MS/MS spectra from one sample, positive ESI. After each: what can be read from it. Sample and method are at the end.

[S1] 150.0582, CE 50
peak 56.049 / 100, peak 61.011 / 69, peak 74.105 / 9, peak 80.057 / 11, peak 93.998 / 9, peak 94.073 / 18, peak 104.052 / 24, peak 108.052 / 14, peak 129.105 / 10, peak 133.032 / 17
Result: [M+H]+ of C5H11NO2S; a weak lead is Methionine, CSCCC(N)C(=O)O or something close to it. Elutes at 4.5 min.
Ranked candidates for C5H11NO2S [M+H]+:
Methionine, CSCCC(N)C(=O)O, p=28%
other, p=72%
Fragment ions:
56.049 C3H6N+ (C2H6O2S lost)
61.011 C2H5S+ (C3H7NO2 lost)
104.052 C4H10NS+ (CH2O2 lost)
133.032 C5H9O2S+ (NH3 lost)

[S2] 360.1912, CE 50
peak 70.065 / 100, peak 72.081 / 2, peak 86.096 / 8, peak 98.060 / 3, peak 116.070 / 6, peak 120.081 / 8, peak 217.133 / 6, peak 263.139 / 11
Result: Likely Pro-Pro-Phe, O=C(O)C(Cc1ccccc1)NC(=O)C1CCCN1C(=O)C1CCCN1 or a close isomer (C19H25N3O4, [M+H]+). Elutes at 4.6 min.
Ranked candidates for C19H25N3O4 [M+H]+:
Pro-Pro-Phe, O=C(O)C(Cc1ccccc1)NC(=O)C1CCCN1C(=O)C1CCCN1, p=73%
other, p=27%
Fragment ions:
70.065 C4H8N+
86.096 C5H12N+
116.070 C5H10NO2+
120.081 C8H10N+
217.133 C13H17N2O+ (C6H9NO3 lost)
263.139 C14H19N2O3+ (C5H7NO lost)

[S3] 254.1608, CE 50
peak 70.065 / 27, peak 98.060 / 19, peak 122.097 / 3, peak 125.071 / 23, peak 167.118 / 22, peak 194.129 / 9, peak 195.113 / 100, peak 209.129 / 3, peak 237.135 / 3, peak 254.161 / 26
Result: [M+H]+ of C11H19N5O2; a weak lead is Verpacamide A, NC(N)=NCCCC1NC(=O)C2CCCN2C1=O or something close to it. Elutes at 4.5 min.
Ranked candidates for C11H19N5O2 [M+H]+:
Verpacamide A, NC(N)=NCCCC1NC(=O)C2CCCN2C1=O, p=59%
other, p=41%
Fragment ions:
70.065 C4H8N+ (C7H12N4O2 lost)
98.060 C5H8NO+ (C6H12N4O lost)
125.071 C6H9N2O+ (C5H11N3O lost)
167.118 C9H15N2O+ (C2H5N3O lost)
194.129 C10H16N3O+ (CH4N2O lost)
195.113 C10H15N2O2+ (CH5N3 lost)
254.161 C11H20N5O2+ (precursor)

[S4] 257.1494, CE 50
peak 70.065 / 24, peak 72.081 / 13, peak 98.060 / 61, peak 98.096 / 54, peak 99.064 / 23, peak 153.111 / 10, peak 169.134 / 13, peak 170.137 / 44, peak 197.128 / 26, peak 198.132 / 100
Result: Ion C12H21N2O4+, likely [M+H]+ of C12H20N2O4; structure open. This scan alone may not settle the call. The spectrum may be mixed. Elutes at 4.5 min.
Ranked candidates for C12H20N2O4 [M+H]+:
CCC(C)C(NC(=O)CN1CCCC1=O)C(=O)O, p=9%
CC(C)CC(NC(=O)C1CCCN1C=O)C(=O)O (in silico), p=5%
CCC(C)C(NC(=O)C1CCCN1C=O)C(=O)O (in silico), p=5%
CC(C)CC(NC(=O)CN1CCCC1=O)C(=O)O, p=3%
other, p=78%
Fragment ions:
70.065 C4H8N+ (C8H13NO4 lost)
72.081 C4H10N+ (C8H11NO4 lost)
98.060 C5H8NO+ (C7H13NO3 lost)
98.096 C6H12N+ (C6H9NO4 lost)
169.134 C9H17N2O+ (C3H4O3 lost)
197.128 C10H17N2O2+ (C2H4O2 lost)

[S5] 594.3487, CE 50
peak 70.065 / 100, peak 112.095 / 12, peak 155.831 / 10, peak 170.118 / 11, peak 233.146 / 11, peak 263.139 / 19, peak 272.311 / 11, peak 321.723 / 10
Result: Ion formula probably C29H48N5O8+. This scan alone may not settle the call. Elutes at 4.5 min.
Fragment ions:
70.065 C4H8N+
170.118 C9H16NO2+
263.139 C14H19N2O3+

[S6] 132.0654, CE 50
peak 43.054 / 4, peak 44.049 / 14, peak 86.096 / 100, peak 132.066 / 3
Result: Composition C5H10NO3+; not identified further. Much of the strong signal is not assigned to this ion. The spectrum may be mixed. Elutes at 4.5 min.

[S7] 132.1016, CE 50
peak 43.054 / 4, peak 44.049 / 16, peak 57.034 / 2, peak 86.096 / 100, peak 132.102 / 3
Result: Likely Leucine, CC(C)CC(N)C(=O)O or a close isomer (C6H13NO2, [M+H]+). Elutes at 4.6 min.
Ranked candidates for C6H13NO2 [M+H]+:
Leucine, CC(C)CC(N)C(=O)O, p=83%
other, p=17%
Fragment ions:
43.054 C3H7+ (C3H7NO2 lost)
44.049 C2H6N+ (C4H8O2 lost)
86.096 C5H12N+ (CH2O2 lost)
132.102 C6H14NO2+ (precursor)

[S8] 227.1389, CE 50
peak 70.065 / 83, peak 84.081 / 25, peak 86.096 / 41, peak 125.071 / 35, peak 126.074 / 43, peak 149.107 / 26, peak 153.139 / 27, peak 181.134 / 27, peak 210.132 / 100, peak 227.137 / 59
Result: Ion C11H19N2O3+, likely [M+H]+ of C11H18N2O3; structure open. The spectrum may be mixed. Elutes at 4.5 min.
Ranked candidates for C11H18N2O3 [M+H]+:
cyclo(2-Hydroxy-Pro-Leu), CC(C)CC1NC(=O)C2(O)CCCN2C1=O, p=12%
CCC(C)C1(O)NC(=O)C2CCCN2C1=O, p=5%
CC(C)CC1NC(=O)C2C(O)CCN2C1=O, p=5%
CCC(C)C1NC(=O)C2CCC(O)N2C1=O, p=4%
other, p=74%
Fragment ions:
70.065 C4H8N+ (C7H11NO3 lost)
84.081 C5H10N+ (C6H9NO3 lost)
86.096 C5H12N+ (C6H7NO3 lost)
125.071 C6H9N2O+ (C5H10O2 lost)
149.107 C9H13N2+ (C2H6O3 lost)
153.139 C9H17N2+ (C2H2O3 lost)
181.134 C10H17N2O+ (CH2O2 lost)
227.137 C11H19N2O3+ (precursor)

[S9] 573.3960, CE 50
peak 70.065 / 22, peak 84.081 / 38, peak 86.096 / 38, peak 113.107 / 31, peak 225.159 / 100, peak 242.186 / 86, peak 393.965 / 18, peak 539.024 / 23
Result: Fragments with one fitting formula: 113.107 C6H13N2+, 86.096 C5H12N+, 84.081 C5H10N+, 70.065 C4H8N+. Often a marker: 86.096 (leucine or isoleucine immonium), 84.081 (lysine or pipecolate immonium), 70.065 (proline immonium); isomers are possible. Candidate ion formulas, none certain: C27H53N6O7+, score 0.36. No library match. Elutes at 4.5 min.

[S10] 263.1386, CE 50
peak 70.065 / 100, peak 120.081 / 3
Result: [M+H]+ of C14H18N2O3; a weak lead is Prolylyphenylalanine, O=C(O)C(Cc1ccccc1)NC(=O)C1CCCN1 or something close to it. Elutes at 4.6 min.
Ranked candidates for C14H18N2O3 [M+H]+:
Prolylyphenylalanine, O=C(O)C(Cc1ccccc1)NC(=O)C1CCCN1, p=58%
other, p=42%
Fragment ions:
70.065 C4H8N+ (C10H11NO3 lost)

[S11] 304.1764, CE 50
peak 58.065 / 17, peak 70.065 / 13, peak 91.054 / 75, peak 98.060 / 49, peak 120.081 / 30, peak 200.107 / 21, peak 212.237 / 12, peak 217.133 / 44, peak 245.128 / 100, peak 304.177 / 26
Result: Likely N=C(N)NCCCC1NC(=O)C(Cc2ccccc2)NC1=O or a close isomer (C15H21N5O2, [M+H]+). Elutes at 4.6 min.
Ranked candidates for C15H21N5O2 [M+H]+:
N=C(N)NCCCC1NC(=O)C(Cc2ccccc2)NC1=O, p=77%
other, p=23%
Fragment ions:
58.065 C3H8N+
70.065 C4H8N+
91.054 C7H7+
98.060 C5H8NO+
120.081 C8H10N+ (C7H12N4O2 lost)
200.107 C13H14NO+ (C2H8N4O lost)
217.133 C13H17N2O+ (C2H5N3O lost)
245.128 C14H17N2O2+ (CH5N3 lost)
304.177 C15H22N5O2+ (precursor)

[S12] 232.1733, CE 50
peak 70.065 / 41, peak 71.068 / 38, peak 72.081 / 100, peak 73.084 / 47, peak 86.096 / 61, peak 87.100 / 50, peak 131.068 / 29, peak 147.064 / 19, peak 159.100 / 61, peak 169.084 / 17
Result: Composition C11H23N2O3+; not identified further. The selected precursor is its M+1 isotope peak. The spectrum may be mixed. Elutes at 4.5 min.

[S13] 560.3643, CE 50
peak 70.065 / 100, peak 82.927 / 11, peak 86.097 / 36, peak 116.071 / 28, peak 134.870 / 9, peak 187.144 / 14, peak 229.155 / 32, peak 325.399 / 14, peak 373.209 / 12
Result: Fragments with one fitting formula: 116.071 C5H10NO2+, 86.097 C5H12N+, 70.065 C4H8N+. Often a marker: 86.097 (leucine or isoleucine immonium), 70.065 (proline immonium); isomers are possible. No confident formula. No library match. Elutes at 4.6 min.

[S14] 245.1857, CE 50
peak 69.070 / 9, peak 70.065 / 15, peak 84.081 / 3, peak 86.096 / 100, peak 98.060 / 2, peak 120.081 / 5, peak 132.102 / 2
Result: [M+H]+ of C12H24N2O3; a weak lead is H-Leu-Ile-OH, CCC(C)C(NC(=O)C(N)CC(C)C)C(=O)O or something close to it. Class: Carboxylic acids and derivatives. Elutes at 4.5 min.
Fragment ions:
69.070 C5H9+ (C7H16N2O3 lost)
70.065 C4H8N+ (C8H17NO3 lost)
86.096 C5H12N+ (C7H13NO3 lost)
120.081 C8H10N+ (C4H15NO3 lost)

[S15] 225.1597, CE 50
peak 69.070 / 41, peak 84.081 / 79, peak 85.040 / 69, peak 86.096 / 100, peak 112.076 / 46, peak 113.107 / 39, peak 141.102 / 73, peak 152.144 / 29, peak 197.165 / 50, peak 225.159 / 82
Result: Ion C12H21N2O2+, likely [M+H]+ of C12H20N2O2; structure open. Elutes at 4.5 min.
Fragment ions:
69.070 C5H9+ (C7H12N2O2 lost)
84.081 C5H10N+ (C7H11NO2 lost)
85.040 C3H5N2O+ (C9H16O lost)
86.096 C5H12N+ (C7H9NO2 lost)
112.076 C6H10NO+ (C6H11NO lost)
113.107 C6H13N2+ (C6H8O2 lost)
141.102 C7H13N2O+ (C5H8O lost)
152.144 C10H18N+ (C2H3NO2 lost)
197.165 C11H21N2O+ (CO lost)
225.159 C12H21N2O2+ (precursor)

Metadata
Source: Escherichia coli
Mass spectrometer: Thermo Orbitrap Exploris 240
This injection: time: 0 h; strain: clinical isolate; dose: 4x MIC; material: culture supernatant
Dataset: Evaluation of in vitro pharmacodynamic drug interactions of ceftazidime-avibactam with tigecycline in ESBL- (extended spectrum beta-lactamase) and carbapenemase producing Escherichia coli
